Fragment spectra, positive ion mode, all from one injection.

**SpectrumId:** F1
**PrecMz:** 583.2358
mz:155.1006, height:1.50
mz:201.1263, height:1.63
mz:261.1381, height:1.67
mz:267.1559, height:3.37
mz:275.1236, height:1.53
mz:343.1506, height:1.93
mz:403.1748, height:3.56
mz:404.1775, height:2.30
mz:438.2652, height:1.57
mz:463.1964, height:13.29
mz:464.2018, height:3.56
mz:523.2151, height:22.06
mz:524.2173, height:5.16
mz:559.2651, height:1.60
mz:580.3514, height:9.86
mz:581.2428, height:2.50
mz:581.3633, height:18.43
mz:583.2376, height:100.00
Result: Tentative composition C26H40NaO13+. A better scan would help confirm this. Retention 3.6 min.
Annotated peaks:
  m/z 201.1263 C14H17O+
  m/z 343.1506 C18H24NaO5+
  m/z 403.1748 C20H28NaO7+ (loss of C6H12O6)
  m/z 583.2376 C26H40NaO13+ precursor

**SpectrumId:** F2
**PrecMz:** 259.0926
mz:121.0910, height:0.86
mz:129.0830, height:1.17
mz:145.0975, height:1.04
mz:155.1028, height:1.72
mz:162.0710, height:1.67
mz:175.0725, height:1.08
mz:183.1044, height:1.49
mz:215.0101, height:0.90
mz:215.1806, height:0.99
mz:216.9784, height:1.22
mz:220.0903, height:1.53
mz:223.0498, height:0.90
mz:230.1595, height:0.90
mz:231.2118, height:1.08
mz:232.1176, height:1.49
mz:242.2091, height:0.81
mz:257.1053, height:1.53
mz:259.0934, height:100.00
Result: Tentative composition C13H16NaO4+. A better scan would help confirm this. Retention 3.5 min.

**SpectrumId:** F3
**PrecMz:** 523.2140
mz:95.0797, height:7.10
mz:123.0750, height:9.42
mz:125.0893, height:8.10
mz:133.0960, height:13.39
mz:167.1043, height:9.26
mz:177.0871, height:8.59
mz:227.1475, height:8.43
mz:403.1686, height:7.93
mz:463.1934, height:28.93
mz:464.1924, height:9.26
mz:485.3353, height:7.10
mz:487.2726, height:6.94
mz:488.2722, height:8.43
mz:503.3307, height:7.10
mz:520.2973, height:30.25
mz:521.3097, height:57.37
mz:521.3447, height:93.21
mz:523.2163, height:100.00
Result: Tentative composition C24H36NaO11+. A better scan would help confirm this. Retention 3.6 min.

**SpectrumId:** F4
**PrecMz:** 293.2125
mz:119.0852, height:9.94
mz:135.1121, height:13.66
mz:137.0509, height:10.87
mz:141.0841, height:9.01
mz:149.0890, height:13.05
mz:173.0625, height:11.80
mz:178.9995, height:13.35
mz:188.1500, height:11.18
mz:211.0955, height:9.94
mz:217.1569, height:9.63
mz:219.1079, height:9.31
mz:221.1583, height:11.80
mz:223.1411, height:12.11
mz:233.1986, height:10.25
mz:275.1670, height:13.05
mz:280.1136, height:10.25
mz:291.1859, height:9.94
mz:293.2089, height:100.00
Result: Tentative composition C18H29O3+. A better scan would help confirm this. Retention 3.5 min.

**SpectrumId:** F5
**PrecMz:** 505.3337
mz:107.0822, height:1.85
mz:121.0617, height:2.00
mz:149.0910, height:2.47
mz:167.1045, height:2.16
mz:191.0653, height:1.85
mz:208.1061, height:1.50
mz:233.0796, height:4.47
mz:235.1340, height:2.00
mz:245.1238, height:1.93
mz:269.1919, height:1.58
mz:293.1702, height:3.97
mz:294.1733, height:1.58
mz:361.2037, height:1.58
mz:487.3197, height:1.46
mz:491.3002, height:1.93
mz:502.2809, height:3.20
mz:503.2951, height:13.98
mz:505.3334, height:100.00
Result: Tentative composition C24H50NaO9+. Another ion of the same compound would help confirm this. Retention 3.6 min.

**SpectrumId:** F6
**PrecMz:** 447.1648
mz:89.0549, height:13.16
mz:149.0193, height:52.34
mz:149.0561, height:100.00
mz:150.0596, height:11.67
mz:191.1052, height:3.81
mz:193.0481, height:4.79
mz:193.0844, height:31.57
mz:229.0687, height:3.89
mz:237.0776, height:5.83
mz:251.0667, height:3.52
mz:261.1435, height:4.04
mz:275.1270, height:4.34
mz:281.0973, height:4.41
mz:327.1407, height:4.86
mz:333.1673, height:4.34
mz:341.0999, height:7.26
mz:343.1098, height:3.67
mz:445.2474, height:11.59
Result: Tentative composition C23H27O9+. A better scan would help confirm this. Some main peaks are unassigned, so the spectrum may be mixed. Retention 3.7 min.

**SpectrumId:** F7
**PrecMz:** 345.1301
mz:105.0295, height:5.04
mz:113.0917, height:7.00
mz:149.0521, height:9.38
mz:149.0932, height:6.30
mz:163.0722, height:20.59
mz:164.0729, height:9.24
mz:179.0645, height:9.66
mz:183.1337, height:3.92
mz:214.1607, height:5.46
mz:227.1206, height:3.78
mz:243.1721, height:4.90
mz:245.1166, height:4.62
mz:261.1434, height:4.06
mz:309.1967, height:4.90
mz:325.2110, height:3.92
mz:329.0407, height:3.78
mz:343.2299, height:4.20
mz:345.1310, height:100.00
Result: Tentative composition C17H22NaO6+. Retention 3.6 min.

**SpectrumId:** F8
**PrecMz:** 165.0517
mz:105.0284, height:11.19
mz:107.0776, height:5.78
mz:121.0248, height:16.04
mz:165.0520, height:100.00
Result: Tentative composition C7H10NaO3+. A better scan would help confirm this. Retention 3.7 min.

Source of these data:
Organism: Homo sapiens
Acquired on: maXis
Clinical group: healthy
Material: skin
Study: DrugMetabolism
